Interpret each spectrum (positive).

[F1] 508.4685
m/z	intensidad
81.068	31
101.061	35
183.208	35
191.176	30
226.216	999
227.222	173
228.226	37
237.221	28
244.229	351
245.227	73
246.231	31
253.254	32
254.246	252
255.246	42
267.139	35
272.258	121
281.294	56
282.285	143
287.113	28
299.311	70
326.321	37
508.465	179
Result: Tentative composition C32H62NO3+. A better scan would help confirm this. (p = 0.74). Elutes at 9.8 min.
Annotated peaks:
  272.258 = C16H34NO2+
  254.246 = C16H32NO+
  245.227 = C18H29+
  226.216 = C14H28NO+

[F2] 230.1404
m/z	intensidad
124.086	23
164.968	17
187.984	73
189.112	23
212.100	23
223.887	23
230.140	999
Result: Tentative composition C12H16N5+. This ion alone may not settle the call. Elutes at 10.0 min.

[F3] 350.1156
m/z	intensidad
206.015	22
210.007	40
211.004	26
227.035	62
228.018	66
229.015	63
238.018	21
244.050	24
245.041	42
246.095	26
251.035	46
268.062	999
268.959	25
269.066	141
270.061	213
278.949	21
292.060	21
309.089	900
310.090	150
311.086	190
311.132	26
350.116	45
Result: Tentative composition C19H17ClN5+. This ion alone may not settle the call. (p = 0.60). Elutes at 9.9 min.
Annotated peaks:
  350.116 = C19H17ClN5+ precursor
  309.089 = C17H14ClN4+ (loss of C2H3N)
  268.062 = C15H11ClN3+ (loss of C4H6N2)
  251.035 = C15H8ClN2+ (loss of C4H9N3)
  227.035 = C13H8ClN2+ (loss of C6H9N3)

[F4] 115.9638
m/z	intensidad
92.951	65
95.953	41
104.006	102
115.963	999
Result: Reads as inorganic or metal-containing ion. A better scan would help confirm this. (p = 0.64). Elutes at 10.0 min.

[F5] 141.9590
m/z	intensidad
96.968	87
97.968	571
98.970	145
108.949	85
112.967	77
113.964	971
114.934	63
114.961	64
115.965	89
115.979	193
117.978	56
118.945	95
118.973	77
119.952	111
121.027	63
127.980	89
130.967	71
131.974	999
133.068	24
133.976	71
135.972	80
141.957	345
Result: Reads as inorganic or metal-containing ion. (p = 0.80). Elutes at 10.0 min.

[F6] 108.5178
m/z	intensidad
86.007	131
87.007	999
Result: Reads as inorganic or metal-containing ion. A better scan would help confirm this. (p = 0.67). Elutes at 10.0 min.

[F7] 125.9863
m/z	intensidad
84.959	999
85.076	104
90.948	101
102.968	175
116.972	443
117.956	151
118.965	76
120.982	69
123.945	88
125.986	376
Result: Reads as inorganic or metal-containing ion. (p = 0.80). Elutes at 10.0 min.

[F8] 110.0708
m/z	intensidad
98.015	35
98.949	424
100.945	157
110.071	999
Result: Ion C5H8N3+, likely [M+H]+ of C5H7N3; structure open. Elutes at 9.9 min.

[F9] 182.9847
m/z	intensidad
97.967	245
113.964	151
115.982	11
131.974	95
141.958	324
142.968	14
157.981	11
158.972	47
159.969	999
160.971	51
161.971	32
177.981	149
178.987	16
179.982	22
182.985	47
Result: Reads as inorganic or metal-containing ion. (p = 0.80). Elutes at 10.0 min.

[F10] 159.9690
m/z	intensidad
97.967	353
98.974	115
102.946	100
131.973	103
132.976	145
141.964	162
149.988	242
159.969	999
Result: Reads as inorganic or metal-containing ion. (p = 0.80). Elutes at 10.0 min.

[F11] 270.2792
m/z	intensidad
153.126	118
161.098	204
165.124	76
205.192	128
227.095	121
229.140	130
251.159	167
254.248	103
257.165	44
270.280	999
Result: Tentative composition C17H36NO+. A better scan would help confirm this. Elutes at 9.8 min.

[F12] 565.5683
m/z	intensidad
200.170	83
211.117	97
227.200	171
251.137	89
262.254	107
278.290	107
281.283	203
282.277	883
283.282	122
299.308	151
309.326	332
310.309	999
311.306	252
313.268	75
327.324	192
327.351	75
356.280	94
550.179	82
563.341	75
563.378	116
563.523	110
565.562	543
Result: Tentatively N-[2-(hexadecanoylamino)ethyl]octadecanamide, CCCCCCCCCCCCCCCCCC(=O)NCCNC(=O)CCCCCCCCCCCCCCC or a related isomer (C36H72N2O2, [M+H]+). A better scan would help confirm this. (p = 0.67). Elutes at 9.7 min.
Ranked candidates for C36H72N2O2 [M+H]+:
  67% N-[2-(hexadecanoylamino)ethyl]octadecanamide, CCCCCCCCCCCCCCCCCC(=O)NCCNC(=O)CCCCCCCCCCCCCCC
  33% not listed
Annotated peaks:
  565.562 = C36H73N2O2+ precursor
  327.324 = C21H43O2+
  311.306 = C19H39N2O+
  310.309 = C20H40NO+
  309.326 = C20H41N2+
  282.277 = C18H36NO+
  281.283 = C19H37O+
  262.254 = C18H32N+
  227.200 = C14H27O2+

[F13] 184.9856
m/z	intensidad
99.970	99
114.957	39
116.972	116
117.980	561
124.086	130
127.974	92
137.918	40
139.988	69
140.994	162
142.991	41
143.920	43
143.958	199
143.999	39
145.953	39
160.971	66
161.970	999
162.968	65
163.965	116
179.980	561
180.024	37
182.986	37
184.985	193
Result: Reads as inorganic or metal-containing ion. (p = 0.80). Elutes at 10.0 min.

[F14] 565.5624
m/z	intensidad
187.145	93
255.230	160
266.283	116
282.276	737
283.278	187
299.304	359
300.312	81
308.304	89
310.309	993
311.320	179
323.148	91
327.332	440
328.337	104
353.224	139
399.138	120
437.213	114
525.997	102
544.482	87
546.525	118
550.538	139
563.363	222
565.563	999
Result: The ion is C36H73N2O2+. A better scan would help confirm this. Elutes at 9.8 min.

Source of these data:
Species: Homo sapiens
Instrument: maXis
Preparation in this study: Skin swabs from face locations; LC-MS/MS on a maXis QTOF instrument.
Time: day 14, 0 hours after use
Material: facial skin swab
Treatment: Colgate facial cleanser
Data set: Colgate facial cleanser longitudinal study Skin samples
Tags: Facial cleanser, skin, temporal
Repository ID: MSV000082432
